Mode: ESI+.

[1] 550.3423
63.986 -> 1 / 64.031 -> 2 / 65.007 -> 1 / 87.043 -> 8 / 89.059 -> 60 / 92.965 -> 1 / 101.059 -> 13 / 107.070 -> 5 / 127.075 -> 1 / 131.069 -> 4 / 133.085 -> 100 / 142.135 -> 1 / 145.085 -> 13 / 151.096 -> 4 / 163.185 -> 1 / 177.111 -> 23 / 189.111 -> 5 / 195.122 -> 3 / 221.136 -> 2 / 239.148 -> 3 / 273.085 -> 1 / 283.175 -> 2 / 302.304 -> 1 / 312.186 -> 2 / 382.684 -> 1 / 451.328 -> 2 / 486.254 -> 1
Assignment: [M+NH4]+ of C23H48O13; a weak lead is OCCOCCOCCOCC(COCCOCCO)(COCCOCCO)COCCOCCO or something close to it. Estimated probability 0.52. Observed at 3.6 min.
Peak assignments: 189.111 = C9H17O4+ | 177.111 = C8H17O4+ | 145.085 = C7H13O3+ | 133.085 = C6H13O3+ | 131.069 = C6H11O3+ | 107.070 = C4H11O3+ | 101.059 = C5H9O2+ | 89.059 = C4H9O2+ | 87.043 = C4H7O2+

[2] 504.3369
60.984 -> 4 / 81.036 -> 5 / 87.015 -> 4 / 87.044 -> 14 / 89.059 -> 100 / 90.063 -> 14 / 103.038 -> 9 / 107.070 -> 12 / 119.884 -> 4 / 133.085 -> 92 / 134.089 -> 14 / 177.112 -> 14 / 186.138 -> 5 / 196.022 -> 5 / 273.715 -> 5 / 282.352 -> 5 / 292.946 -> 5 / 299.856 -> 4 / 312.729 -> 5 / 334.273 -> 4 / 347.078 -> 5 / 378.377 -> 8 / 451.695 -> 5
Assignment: [M+NH4]+ of C22H46O11; best candidate, uncertain: CCOCCOCCOCCOCCOCCOCCOCCOCCOCCOCCO. Likely class: Organooxygen compounds. This scan alone may not settle the call. Estimated probability 0.58. Observed at 3.7 min.
Candidates for C22H46O11 [M+NH4]+, with the chance of each: CCOCCOCCOCCOCCOCCOCCOCCOCCOCCOCCO (0.58) | OCCOCCOCCOCCOCCCCOCCOCCOCCOCCOCCO (0.03) | not listed (0.39)
Peak assignments: 177.112 = C8H17O4+ | 133.085 = C6H13O3+ | 107.070 = C4H11O3+ | 103.038 = C4H7O3+ | 89.059 = C4H9O2+ | 87.044 = C4H7O2+

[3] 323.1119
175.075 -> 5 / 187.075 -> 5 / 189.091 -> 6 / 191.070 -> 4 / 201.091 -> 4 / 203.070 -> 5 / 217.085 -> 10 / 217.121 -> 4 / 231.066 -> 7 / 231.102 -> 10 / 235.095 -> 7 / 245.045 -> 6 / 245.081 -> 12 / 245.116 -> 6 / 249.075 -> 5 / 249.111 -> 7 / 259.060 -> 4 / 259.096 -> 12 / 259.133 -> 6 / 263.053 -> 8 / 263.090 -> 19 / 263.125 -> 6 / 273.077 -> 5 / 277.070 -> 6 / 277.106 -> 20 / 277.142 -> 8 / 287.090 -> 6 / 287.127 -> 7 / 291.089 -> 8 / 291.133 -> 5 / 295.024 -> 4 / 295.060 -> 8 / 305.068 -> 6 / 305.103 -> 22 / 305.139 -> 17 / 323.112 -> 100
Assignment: The ion is C16H19O7+. This scan alone may not settle the call. Estimated probability 0.95. Observed at 3.7 min.
Peak assignments: 323.112 = C16H19O7+ precursor | 287.090 = C16H15O5+ loss of 2 H2O | 277.106 = C15H17O5+ loss of CH2O2 | 277.070 = C14H13O6+ loss of C2H6O | 263.090 = C14H15O5+ loss of C2H4O2 | 263.053 = C13H11O6+ loss of C3H8O | 259.096 = C15H15O4+ loss of CH2O2 + H2O | 249.111 = C14H17O4+ loss of C2H2O3 | 249.075 = C13H13O5+ loss of C3H6O2 | 245.116 = C15H17O3+ loss of CH2O4 | 245.081 = C14H13O4+ loss of C2H6O3 | 235.095 = C13H15O4+ loss of C3H4O3 | 231.102 = C14H15O3+ loss of C2H4O4 | 217.121 = C14H17O2+ loss of C2H2O5 | 217.085 = C13H13O3+ loss of C3H6O4 | 203.070 = C12H11O3+ loss of C4H8O4 | 201.091 = C13H13O2+ loss of C3H6O5 | 191.070 = C11H11O3+ loss of C5H8O4 | 189.091 = C12H13O2+ loss of C4H6O5 | 187.075 = C12H11O2+ loss of C4H8O5 | 175.075 = C11H11O2+ loss of C5H8O5

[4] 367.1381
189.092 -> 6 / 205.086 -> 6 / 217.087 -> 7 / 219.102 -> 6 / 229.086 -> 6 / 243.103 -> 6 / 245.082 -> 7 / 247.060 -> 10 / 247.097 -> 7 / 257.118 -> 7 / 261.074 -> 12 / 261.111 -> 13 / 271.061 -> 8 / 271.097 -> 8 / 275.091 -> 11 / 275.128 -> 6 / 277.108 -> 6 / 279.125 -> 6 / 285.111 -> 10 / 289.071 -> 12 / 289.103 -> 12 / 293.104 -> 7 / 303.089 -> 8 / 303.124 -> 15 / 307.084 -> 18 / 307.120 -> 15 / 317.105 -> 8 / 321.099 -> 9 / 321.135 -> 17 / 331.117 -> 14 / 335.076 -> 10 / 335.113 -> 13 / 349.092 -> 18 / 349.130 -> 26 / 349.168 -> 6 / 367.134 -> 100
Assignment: Mass differences fit 2 H2O to 331.117, C6H10O5 to 205.086. Observed at 3.7 min.

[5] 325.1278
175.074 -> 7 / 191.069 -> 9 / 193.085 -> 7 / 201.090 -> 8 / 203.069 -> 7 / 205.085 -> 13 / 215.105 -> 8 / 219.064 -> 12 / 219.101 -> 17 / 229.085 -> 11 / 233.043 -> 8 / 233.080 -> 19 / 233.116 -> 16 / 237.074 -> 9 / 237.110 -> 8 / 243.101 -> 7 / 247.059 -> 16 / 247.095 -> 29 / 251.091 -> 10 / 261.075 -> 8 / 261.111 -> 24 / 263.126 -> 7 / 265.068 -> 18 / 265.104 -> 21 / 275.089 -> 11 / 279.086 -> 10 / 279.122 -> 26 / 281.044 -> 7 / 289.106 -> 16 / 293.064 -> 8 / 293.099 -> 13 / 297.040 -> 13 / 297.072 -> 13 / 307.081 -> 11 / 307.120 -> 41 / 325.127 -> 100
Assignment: Ion C16H21O7+, likely [M+H]+ of C16H20O7; structure open. Estimated probability 0.85. Observed at 3.7 min.
Peak assignments: 325.127 = C16H21O7+ precursor | 289.106 = C16H17O5+ loss of 2 H2O | 279.122 = C15H19O5+ loss of CH2O2 | 279.086 = C14H15O6+ loss of C2H6O | 263.126 = C15H19O4+ loss of CH2O3 | 261.111 = C15H17O4+ loss of CH2O2 + H2O | 261.075 = C14H13O5+ loss of C2H8O2 | 251.091 = C13H15O5+ loss of C3H6O2 | 247.095 = C14H15O4+ loss of C2H6O3 | 247.059 = C13H11O5+ loss of C3H10O2 | 243.101 = C15H15O3+ loss of CH6O4 | 237.110 = C13H17O4+ loss of C3H4O3 | 237.074 = C12H13O5+ loss of C4H8O2 | 233.116 = C14H17O3+ loss of C2H4O4 | 233.080 = C13H13O4+ loss of C3H8O3 | 229.085 = C14H13O3+ loss of C2H8O4 | 219.101 = C13H15O3+ loss of C3H6O4 | 219.064 = C12H11O4+ loss of C4H10O3 | 215.105 = C14H15O2+ loss of C2H6O5 | 205.085 = C12H13O3+ loss of C4H8O4 | 203.069 = C12H11O3+ loss of C4H10O4 | 201.090 = C13H13O2+ loss of C3H8O5 | 193.085 = C11H13O3+ loss of C5H8O4 | 191.069 = C11H11O3+ loss of C5H10O4 | 175.074 = C11H11O2+ loss of C5H10O5

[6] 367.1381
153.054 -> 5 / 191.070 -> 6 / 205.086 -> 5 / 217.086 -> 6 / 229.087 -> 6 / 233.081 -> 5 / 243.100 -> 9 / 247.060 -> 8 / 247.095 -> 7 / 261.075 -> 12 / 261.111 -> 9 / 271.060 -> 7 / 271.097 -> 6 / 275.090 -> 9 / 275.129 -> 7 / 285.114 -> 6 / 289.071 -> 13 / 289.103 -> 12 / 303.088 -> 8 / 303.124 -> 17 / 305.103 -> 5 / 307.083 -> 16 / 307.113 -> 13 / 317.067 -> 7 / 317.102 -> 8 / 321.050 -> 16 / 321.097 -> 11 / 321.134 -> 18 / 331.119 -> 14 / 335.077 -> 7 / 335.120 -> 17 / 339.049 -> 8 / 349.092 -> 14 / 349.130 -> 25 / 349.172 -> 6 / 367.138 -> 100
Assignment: Best ion formula, uncertain: C18H23O8+. Observed at 3.8 min.

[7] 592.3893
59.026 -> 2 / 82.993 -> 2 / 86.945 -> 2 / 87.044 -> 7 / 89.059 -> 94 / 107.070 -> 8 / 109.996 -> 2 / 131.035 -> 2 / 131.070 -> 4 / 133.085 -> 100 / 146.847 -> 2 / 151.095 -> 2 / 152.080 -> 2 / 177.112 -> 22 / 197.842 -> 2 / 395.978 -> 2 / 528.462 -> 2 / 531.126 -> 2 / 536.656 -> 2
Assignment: Ion C26H58NO13+, likely [M+NH4]+ of C26H54O13; structure open. Likely class: Organooxygen compounds. Estimated probability 0.75. Observed at 3.8 min.
Candidates for C26H54O13 [M+NH4]+, with the chance of each: CCOCCOCCOCCOCCOCCOCCOCCOCCOCCOCCOCCOCCO (0.43) | OCCOCCOCCOCCOCCOCCCCOCCOCCOCCOCCOCCOCCO (0.05) | not listed (0.52)
Peak assignments: 177.112 = C8H17O4+ | 133.085 = C6H13O3+ | 131.070 = C6H11O3+ | 107.070 = C4H11O3+ | 89.059 = C4H9O2+ | 87.044 = C4H7O2+

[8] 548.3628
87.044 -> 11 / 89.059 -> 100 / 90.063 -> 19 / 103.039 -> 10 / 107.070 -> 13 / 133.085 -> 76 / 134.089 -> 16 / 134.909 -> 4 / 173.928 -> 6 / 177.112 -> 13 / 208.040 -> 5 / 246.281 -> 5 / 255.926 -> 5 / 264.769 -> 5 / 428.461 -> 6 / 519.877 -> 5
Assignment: Best ion formula, uncertain: C24H54NO12+. This spectrum alone may not be enough to confirm it. Estimated probability 0.82. Observed at 3.8 min.
Peak assignments: 177.112 = C8H17O4+ | 133.085 = C6H13O3+ | 107.070 = C4H11O3+ | 103.039 = C4H7O3+ | 89.059 = C4H9O2+ | 87.044 = C4H7O2+

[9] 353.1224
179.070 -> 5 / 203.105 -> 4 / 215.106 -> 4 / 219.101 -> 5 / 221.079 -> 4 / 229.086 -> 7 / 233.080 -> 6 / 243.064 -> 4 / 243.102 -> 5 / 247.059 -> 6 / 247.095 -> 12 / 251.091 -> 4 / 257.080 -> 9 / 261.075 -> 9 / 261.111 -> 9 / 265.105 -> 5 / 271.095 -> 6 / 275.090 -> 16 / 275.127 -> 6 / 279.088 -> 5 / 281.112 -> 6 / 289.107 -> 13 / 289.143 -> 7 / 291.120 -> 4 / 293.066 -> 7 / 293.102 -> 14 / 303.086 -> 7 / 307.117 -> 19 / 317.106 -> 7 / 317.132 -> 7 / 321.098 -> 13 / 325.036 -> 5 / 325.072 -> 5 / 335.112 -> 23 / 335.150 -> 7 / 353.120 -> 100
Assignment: Ion C17H21O8+, likely [M+H]+ of C17H20O8; structure open. Estimated probability 0.84. Observed at 3.9 min.
Peak assignments: 353.120 = C17H21O8+ precursor | 335.112 = C17H19O7+ loss of H2O | 307.117 = C16H19O6+ loss of CH2O2 | 303.086 = C16H15O6+ loss of CH6O2 | 293.102 = C15H17O6+ loss of C2H4O2 | 275.127 = C16H19O4+ loss of CH2O4 | 275.090 = C15H15O5+ loss of C2H6O3 | 271.095 = C16H15O4+ loss of CH6O4 | 265.105 = C14H17O5+ loss of C3H4O3 | 261.111 = C15H17O4+ loss of C2H4O4 | 261.075 = C14H13O5+ loss of C3H8O3 | 257.080 = C15H13O4+ loss of C2H8O4 | 251.091 = C13H15O5+ loss of C4H6O3 | 247.095 = C14H15O4+ loss of C3H6O4 | 247.059 = C13H11O5+ loss of C4H10O3 | 243.102 = C15H15O3+ loss of C2H6O5 | 243.064 = C14H11O4+ loss of C3H10O4 | 233.080 = C13H13O4+ loss of C4H8O4 | 221.079 = C12H13O4+ loss of C5H8O4 | 219.101 = C13H15O3+ loss of C4H6O5 | 215.106 = C14H15O2+ loss of C3H6O6 | 203.105 = C13H15O2+ loss of C4H6O6 | 179.070 = C10H11O3+ loss of C7H10O5

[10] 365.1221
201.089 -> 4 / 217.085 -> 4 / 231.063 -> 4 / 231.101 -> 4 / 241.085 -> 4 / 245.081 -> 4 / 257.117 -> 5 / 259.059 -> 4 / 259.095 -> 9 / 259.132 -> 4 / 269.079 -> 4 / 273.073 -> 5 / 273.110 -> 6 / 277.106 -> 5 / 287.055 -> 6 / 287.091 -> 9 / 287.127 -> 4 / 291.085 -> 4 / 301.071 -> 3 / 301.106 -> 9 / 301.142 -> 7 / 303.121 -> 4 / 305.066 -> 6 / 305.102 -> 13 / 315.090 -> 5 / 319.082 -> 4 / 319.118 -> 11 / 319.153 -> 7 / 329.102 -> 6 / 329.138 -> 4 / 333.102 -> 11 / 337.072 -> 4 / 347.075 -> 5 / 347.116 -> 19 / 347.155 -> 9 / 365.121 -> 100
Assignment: Best ion formula, uncertain: C18H21O8+. Observed at 3.9 min.

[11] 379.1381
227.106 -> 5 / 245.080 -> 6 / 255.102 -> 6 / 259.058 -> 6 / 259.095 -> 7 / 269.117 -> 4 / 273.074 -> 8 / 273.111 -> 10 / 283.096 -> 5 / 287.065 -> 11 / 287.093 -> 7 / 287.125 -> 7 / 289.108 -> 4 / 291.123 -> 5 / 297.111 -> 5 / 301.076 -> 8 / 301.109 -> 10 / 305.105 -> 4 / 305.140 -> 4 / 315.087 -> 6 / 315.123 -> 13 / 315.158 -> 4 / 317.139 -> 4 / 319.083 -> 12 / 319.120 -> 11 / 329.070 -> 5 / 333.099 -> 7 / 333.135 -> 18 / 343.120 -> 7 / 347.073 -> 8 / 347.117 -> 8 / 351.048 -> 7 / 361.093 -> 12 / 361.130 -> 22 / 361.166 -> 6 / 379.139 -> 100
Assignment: The ion is C19H23O8+. This scan alone may not settle the call. Observed at 3.9 min.

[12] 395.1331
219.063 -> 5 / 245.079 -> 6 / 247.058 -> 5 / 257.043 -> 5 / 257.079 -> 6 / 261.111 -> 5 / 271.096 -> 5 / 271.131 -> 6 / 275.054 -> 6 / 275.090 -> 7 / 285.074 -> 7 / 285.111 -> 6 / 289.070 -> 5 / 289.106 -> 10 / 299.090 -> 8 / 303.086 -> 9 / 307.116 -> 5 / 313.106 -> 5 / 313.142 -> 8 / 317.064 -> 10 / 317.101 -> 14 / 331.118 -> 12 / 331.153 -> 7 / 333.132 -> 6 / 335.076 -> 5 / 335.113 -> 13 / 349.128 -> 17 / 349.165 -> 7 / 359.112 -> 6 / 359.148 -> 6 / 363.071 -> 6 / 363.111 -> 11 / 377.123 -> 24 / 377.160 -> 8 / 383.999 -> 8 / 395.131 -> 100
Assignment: Ion C19H23O9+, likely [M+H]+ of C19H22O9; structure open. Observed at 3.9 min.

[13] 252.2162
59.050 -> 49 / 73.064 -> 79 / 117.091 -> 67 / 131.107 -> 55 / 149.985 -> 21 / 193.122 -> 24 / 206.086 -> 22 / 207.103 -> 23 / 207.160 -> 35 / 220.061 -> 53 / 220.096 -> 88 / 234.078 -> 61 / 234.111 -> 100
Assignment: Best ion formula, uncertain: C12H30NO4+. This scan alone may not settle the call. Observed at 4.0 min.

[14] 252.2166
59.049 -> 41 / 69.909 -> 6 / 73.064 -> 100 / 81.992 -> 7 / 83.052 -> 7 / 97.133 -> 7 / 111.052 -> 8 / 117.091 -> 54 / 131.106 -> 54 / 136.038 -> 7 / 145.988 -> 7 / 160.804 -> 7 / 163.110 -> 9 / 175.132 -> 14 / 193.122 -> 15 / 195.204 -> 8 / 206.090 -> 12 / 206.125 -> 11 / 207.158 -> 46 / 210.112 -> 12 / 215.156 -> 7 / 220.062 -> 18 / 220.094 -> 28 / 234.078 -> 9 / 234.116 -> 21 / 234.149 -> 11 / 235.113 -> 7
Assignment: Ion C12H30NO4+, likely [M+NH4]+ of C12H26O4; structure open. Likely class: Organooxygen compounds. This scan alone may not settle the call. Estimated probability 0.72. Observed at 4.0 min.
Candidates for C12H26O4 [M+NH4]+, with the chance of each: 2-[2-(2-ethoxypropoxy)propoxy]-1-methoxypropane, CCOC(C)COC(C)COC(C)COC (0.25) | 1-ethoxy-2-[2-(2-methoxypropoxy)propoxy]propane, CCOCC(C)OCC(C)OCC(C)OC (0.18) | not listed (0.57)
Peak assignments: 207.158 = C10H23O4+ loss of C2H7N | 175.132 = C9H19O3+ loss of C3H11NO | 131.106 = C7H15O2+ loss of C5H15NO2 | 117.091 = C6H13O2+ loss of C6H17NO2 | 73.064 = C4H9O+ loss of C8H21NO3 | 59.049 = C3H7O+ loss of C9H23NO3

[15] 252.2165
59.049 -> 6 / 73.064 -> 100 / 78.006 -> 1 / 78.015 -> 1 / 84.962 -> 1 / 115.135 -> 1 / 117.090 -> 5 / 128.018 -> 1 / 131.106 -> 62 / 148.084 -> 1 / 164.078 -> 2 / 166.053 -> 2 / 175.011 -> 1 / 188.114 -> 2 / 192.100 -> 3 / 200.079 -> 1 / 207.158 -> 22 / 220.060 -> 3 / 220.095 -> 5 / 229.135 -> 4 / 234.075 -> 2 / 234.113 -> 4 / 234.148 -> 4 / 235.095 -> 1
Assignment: Ion C12H30NO4+, likely [M+NH4]+ of C12H26O4; structure open. Likely class: Organooxygen compounds. Estimated probability 0.76. Observed at 4.2 min.
Candidates for C12H26O4 [M+NH4]+, with the chance of each: 2-[2-(2-ethoxypropoxy)propoxy]-1-methoxypropane, CCOC(C)COC(C)COC(C)COC (0.35) | 1-ethoxy-2-[2-(2-methoxypropoxy)propoxy]propane, CCOCC(C)OCC(C)OCC(C)OC (0.24) | not listed (0.41)
Peak assignments: 207.158 = C10H23O4+ loss of C2H7N | 131.106 = C7H15O2+ loss of C5H15NO2 | 117.090 = C6H13O2+ loss of C6H17NO2 | 73.064 = C4H9O+ loss of C8H21NO3 | 59.049 = C3H7O+ loss of C9H23NO3

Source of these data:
Acquired on: Q Exactive
Study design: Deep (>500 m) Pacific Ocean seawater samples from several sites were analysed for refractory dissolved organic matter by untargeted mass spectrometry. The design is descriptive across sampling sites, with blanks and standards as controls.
Run type: blank
Data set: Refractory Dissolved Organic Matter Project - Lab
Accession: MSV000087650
